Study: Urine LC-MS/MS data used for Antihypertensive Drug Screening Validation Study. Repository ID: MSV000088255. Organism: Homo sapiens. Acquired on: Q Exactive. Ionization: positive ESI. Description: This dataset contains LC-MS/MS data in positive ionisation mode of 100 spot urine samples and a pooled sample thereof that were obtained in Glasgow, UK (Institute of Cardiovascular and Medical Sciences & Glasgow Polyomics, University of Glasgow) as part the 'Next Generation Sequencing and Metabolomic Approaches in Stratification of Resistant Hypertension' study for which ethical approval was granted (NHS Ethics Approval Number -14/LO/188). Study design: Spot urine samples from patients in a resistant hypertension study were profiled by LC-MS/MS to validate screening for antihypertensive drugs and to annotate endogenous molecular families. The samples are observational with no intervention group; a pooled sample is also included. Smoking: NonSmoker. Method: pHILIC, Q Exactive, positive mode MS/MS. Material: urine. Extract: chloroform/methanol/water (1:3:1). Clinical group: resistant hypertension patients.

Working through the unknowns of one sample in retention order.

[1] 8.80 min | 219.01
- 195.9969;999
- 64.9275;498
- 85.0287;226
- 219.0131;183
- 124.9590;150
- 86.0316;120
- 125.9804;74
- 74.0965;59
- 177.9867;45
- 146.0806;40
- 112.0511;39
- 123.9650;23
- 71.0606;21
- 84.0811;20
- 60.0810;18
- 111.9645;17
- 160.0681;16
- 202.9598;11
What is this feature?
No confident match or formula.

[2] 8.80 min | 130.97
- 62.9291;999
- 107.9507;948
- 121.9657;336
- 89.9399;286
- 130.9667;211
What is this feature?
Likely inorganic or metal-containing ion.

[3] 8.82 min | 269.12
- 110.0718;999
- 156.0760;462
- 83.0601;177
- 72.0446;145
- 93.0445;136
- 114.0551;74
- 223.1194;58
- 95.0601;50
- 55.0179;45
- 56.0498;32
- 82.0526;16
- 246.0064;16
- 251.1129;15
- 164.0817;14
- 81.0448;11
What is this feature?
Small ions: 110.0718 C5H8N3+, 95.0601 C5H7N2+, 83.0601 C4H7N2+.

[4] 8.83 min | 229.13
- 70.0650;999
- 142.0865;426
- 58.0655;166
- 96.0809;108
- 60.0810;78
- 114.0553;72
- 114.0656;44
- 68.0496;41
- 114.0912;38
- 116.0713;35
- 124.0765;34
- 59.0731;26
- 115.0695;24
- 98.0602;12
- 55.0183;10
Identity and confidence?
Small ions: 142.0865 C7H12NO2+, 114.0553 C5H8NO2+, 96.0809 C6H10N+, 70.0650 C4H8N+, 60.0810 C3H10N+, 58.0655 C3H8N+.

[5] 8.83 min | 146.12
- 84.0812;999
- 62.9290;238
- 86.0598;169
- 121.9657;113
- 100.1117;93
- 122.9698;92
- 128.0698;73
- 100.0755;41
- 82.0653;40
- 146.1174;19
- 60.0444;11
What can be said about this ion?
Unknown.

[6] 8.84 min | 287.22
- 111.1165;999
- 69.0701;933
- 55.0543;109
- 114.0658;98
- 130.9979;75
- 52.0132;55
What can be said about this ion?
Small ions: 114.0658 C4H8N3O+, 111.1165 C8H15+, 69.0701 C5H9+, 55.0543 C4H7+.

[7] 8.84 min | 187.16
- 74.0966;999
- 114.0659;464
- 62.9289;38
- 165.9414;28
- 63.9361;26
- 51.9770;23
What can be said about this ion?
Unassigned.

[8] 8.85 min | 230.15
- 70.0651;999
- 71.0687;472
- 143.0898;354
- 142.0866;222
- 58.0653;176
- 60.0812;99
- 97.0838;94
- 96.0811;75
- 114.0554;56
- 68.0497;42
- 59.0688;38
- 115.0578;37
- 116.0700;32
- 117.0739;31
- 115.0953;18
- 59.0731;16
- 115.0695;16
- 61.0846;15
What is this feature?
Small ions: 142.0866 C7H12NO2+, 114.0554 C5H8NO2+, 96.0811 C6H10N+, 70.0651 C4H8N+, 60.0812 C3H10N+, 58.0653 C3H8N+.

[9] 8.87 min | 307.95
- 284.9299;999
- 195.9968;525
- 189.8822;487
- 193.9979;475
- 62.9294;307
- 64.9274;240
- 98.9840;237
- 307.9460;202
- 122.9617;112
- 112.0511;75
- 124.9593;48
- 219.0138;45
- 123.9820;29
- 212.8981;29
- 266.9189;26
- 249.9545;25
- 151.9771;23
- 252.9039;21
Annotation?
Likely inorganic or metal-containing ion.

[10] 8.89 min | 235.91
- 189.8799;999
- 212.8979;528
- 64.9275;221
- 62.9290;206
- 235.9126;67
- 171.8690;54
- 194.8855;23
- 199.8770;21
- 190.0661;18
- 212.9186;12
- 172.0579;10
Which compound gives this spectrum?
Likely inorganic or metal-containing ion.

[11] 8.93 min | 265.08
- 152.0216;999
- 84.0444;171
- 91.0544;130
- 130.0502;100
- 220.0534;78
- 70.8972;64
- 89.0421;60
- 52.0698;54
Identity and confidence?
Small ions: 130.0502 C5H8NO3+, 84.0444 C4H6NO+.

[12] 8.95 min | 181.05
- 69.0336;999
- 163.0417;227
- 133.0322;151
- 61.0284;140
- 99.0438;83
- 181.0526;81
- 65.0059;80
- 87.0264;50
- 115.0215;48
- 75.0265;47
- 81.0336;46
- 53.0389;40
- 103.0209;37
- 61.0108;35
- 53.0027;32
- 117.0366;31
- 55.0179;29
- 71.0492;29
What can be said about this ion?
Small ions: 99.0438 C5H7O2+, 69.0336 C4H5O+, 61.0284 C2H5O2+.

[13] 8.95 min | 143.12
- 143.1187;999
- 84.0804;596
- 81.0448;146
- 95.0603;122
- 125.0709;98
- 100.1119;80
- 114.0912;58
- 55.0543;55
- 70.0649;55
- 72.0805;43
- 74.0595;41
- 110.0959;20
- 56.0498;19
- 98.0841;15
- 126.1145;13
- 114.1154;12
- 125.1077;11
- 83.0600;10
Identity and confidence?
Unknown.

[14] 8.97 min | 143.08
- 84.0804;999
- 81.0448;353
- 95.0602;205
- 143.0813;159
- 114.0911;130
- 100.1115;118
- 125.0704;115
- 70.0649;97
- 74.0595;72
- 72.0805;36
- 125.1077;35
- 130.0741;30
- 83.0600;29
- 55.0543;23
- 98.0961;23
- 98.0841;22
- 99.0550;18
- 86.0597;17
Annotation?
Small ions: 95.0602 C5H7N2+, 84.0804 C5H10N+, 81.0448 C4H5N2+, 70.0649 C4H8N+.

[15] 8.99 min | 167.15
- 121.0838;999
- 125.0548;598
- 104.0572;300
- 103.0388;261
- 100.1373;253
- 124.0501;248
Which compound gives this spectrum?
Not annotated.
